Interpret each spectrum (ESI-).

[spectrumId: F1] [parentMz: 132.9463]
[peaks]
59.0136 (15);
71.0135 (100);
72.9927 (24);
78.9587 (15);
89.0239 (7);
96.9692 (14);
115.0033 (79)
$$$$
No confident formula. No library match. The spectrum may be mixed. Elutes at 6.7 min. Collision energy 35.

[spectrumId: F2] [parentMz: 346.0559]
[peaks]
78.9587 (100) = O3P- metaphosphate;
96.9691 (28) = H2O4P- dihydrogen phosphate;
108.9013 (5);
110.8987 (4);
134.0469 (22) = C5H4N5- deprotonated adenine;
346.0555 (19) = C10H13N5O7P- (precursor)
$$$$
[M-H]- of C10H14N5O7P, probably adenosine 5'-monophosphate, Nc1ncnc2c1ncn2C1OC(COP(=O)(O)O)C(O)C1O. Likely class: Purine nucleotides. Elutes at 6.7 min. Collision energy 35.
Candidates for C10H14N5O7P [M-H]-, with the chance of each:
  adenosine 5'-monophosphate, Nc1ncnc2c1ncn2C1OC(COP(=O)(O)O)C(O)C1O (0.84)
  not listed (0.16)

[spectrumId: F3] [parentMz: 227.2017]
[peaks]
59.0135 (78) = C2H3O2-;
107.1131 (7);
123.0008 (7);
150.8676 (9);
166.9833 (19);
227.2011 (100) = C14H27O2- (precursor)
$$$$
Likely formula C14H28O2 ([M-H]-, ion C14H27O2-). Elutes at 6.7 min. Collision energy 35.
Candidates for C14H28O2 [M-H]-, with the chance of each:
  Dodecyl acetate, CCCCCCCCCCCCOC(C)=O (0.25)
  not listed (0.75)

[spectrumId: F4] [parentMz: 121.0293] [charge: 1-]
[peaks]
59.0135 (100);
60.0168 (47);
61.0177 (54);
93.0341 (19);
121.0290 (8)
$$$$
Likely formula C7H6O2 ([M-H]-, ion C7H5O2-). Elutes at 6.7 min. Collision energy 35.

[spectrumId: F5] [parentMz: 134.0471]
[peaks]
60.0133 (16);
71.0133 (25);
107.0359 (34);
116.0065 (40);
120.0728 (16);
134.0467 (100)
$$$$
Tentative composition C5H4N5-. This scan alone may not settle the call. Elutes at 6.7 min. Collision energy 35.

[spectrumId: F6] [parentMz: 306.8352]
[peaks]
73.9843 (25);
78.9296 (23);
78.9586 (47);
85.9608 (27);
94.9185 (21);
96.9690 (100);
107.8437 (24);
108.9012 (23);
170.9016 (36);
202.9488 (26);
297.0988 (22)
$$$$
Likely inorganic or metal-containing ion. Elutes at 6.7 min. Collision energy 35.

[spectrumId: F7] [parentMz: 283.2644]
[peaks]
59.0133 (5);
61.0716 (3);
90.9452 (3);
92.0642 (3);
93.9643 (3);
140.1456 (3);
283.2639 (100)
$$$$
Composition C18H35O2-; not identified further. Elutes at 6.7 min. Collision energy 35.

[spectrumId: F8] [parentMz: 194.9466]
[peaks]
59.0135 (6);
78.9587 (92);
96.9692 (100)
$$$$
Likely inorganic or metal-containing ion. Elutes at 6.7 min. Collision energy 35.

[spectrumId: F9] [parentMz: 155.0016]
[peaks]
59.0135 (100) = C2H3O2- loss of CH4O3S;
78.9587 (7)
$$$$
Tentative composition C3H7O5S-. This spectrum alone may not be enough to confirm it. Elutes at 6.7 min. Collision energy 35.
Candidates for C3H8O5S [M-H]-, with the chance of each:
  LLQ, O=S(=O)(O)CC(O)CO (0.45)
  2,2-dihydroxypropane-1-sulfonic acid, CC(O)(O)CS(=O)(=O)O (0.03)
  not listed (0.52)

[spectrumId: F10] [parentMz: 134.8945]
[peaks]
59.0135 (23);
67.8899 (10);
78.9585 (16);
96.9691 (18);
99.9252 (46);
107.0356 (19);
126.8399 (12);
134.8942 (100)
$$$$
Likely inorganic or metal-containing ion. This scan alone may not settle the call. Elutes at 6.7 min. Collision energy 35.

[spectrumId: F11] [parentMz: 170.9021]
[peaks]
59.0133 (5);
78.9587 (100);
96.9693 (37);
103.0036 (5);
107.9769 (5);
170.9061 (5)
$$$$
No confident formula. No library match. The spectrum may be mixed. Elutes at 6.7 min. Collision energy 35.

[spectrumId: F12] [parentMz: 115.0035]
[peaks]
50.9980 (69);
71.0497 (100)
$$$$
Composition C4H3O4-; not identified further. This scan alone may not settle the call. Much of the strong signal is not assigned to this ion. The spectrum may be mixed. Elutes at 6.7 min. Collision energy 35.

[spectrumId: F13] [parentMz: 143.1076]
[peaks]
59.0135 (100) = C2H3O2- loss of C6H12;
143.1073 (30) = C8H15O2- (precursor)
$$$$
Likely formula C8H16O2 ([M-H]-, ion C8H15O2-). Elutes at 6.7 min. Collision energy 35.
Candidates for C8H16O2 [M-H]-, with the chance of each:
  octanoate, CCCCCCCC(=O)O (0.09)
  Hexyl acetate, CCCCCCOC(C)=O (0.06)
  3,3-dimethylhexanoic acid, CCCC(C)(C)CC(=O)O (0.03)
  oct-4-ene-1,2-diol, CCCC=CCC(O)CO (0.03)
  3,5-dimethylhexanoic acid, CC(C)CC(C)CC(=O)O (0.03)
  not listed (0.76)

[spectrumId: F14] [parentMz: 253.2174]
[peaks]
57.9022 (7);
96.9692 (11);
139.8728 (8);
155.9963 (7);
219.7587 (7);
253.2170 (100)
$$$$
Tentative composition C16H29O2-. This scan alone may not settle the call. Elutes at 6.7 min. Collision energy 35.

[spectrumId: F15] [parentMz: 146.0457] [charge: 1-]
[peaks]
66.0284 (12);
66.9320 (12);
67.0397 (13);
102.0557 (100) = C4H8NO2- loss of CO2;
105.1452 (15);
115.1071 (14);
128.0347 (27) = C5H6NO3- loss of H2O
$$$$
[M-H]- of C5H9NO4; best candidate, uncertain: glutamic acid, NC(CCC(=O)O)C(=O)O. Likely class: Carboxylic acids and derivatives. Elutes at 6.7 min. Collision energy 35.
Candidates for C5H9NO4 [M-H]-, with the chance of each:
  glutamic acid, NC(CCC(=O)O)C(=O)O (0.56)
  3-Aminopentanedioic acid, NC(CC(=O)O)CC(=O)O (0.03)
  not listed (0.41)

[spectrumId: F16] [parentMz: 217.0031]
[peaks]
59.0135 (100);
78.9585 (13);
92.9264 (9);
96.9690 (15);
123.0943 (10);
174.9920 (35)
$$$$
Likely inorganic or metal-containing ion. This scan alone may not settle the call. Elutes at 6.7 min. Collision energy 35.

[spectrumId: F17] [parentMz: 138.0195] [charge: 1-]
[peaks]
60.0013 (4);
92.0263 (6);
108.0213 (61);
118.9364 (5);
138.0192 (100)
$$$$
Likely formula C6H5NO3 ([M-H]-, ion C6H4NO3-). Elutes at 6.7 min. Collision energy 35.

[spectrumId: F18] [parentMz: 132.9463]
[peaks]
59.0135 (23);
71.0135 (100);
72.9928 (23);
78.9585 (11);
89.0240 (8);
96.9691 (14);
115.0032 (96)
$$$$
No confident formula. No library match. The spectrum may be mixed. Elutes at 6.7 min. Collision energy 35.

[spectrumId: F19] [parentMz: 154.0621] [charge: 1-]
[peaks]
54.0189 (16);
59.0135 (100) = C2H3O2- acetate or sugar cross-ring ion;
72.0087 (18) = C2H2NO2- loss of C4H6N2;
76.0741 (15);
81.0455 (23) = C4H5N2- loss of C2H3NO2;
93.0455 (80) = C5H5N2- loss of CH3NO2;
93.0482 (16);
137.0353 (32) = C6H5N2O2- loss of NH3;
154.0617 (47) = C6H8N3O2- (precursor)
$$$$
[M-H]- of C6H9N3O2, probably histidine, NC(Cc1c[nH]cn1)C(=O)O. Likely class: Carboxylic acids and derivatives. Elutes at 6.7 min. Collision energy 35.
Candidates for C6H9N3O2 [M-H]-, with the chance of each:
  histidine, NC(Cc1c[nH]cn1)C(=O)O (0.88)
  not listed (0.12)

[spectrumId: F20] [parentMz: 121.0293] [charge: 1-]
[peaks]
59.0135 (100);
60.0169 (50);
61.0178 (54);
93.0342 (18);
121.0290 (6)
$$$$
Likely formula C7H6O2 ([M-H]-, ion C7H5O2-). Elutes at 6.7 min. Collision energy 35.

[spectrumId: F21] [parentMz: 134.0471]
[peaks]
85.1168 (18);
87.9821 (16);
107.0357 (52) = C4H3N4- loss of HCN;
134.0465 (100) = C5H4N5- (precursor)
$$$$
Tentative composition C5H4N5-. Elutes at 6.8 min. Collision energy 35.

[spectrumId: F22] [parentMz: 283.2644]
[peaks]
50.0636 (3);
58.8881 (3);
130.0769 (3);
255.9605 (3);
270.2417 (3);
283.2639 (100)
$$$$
Tentative composition C18H35O2-. Elutes at 6.8 min. Collision energy 35.

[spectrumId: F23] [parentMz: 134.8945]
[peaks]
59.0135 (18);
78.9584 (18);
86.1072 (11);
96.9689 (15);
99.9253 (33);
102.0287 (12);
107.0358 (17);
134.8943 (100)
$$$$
Likely inorganic or metal-containing ion. This scan alone may not settle the call. The spectrum may be mixed. Elutes at 6.8 min. Collision energy 35.

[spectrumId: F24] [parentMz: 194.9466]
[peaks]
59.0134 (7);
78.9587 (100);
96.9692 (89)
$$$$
Probably not a sample metabolite as such: salt cluster ion, C2H5O6PK-. Elutes at 6.8 min. Collision energy 35.

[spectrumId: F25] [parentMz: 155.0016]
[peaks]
59.0135 (100) = C2H3O2- loss of CH4O3S;
78.9587 (5)
$$$$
Tentative composition C3H7O5S-. This spectrum alone may not be enough to confirm it. Elutes at 6.8 min. Collision energy 35.
Candidates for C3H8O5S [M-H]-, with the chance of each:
  LLQ, O=S(=O)(O)CC(O)CO (0.45)
  2,2-dihydroxypropane-1-sulfonic acid, CC(O)(O)CS(=O)(=O)O (0.03)
  not listed (0.52)

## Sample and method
Organism or sample type: Vibrio cholerae
Instrument: Thermo Fusion Orbitrap
Study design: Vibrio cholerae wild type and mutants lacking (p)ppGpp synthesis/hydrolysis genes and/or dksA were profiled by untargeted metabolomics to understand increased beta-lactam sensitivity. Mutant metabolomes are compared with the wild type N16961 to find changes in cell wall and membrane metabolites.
Material: bacterial cells
Genotype: wild type
Strain: N16961 background
Method: hilic neg
Study: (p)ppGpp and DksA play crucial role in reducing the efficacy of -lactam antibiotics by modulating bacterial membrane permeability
